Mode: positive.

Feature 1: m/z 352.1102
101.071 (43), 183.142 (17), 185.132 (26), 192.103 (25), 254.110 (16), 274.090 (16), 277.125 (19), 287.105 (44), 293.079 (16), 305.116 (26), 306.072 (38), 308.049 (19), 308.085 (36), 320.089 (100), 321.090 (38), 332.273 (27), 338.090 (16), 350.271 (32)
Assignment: Formula candidates: C16H19FN3O3S+ (78% of fragment height); C19H18N3O2S+ (74% of fragment height). Top candidate: [M+H]+ of C16H18FN3O3S. Under C16H19FN3O3S+: fragment formulas: 320.089 C15H15FN3O2S+, 308.085 C14H15FN3O2S+, 308.049 C13H11FN3O3S+, 306.072 C14H13FN3O2S+, 101.071 C4H9N2O+. Retention time: 4.6 min.

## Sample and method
Source: Staphylococcus capitis
MS platform: maXis
Medium: Tryptic Soy Broth
Extract: methanol
Setting: healthy human skin isolate
Material: bacterial culture supernatant extract
Dataset: Staphylococcus healthy skin isolates
Accession: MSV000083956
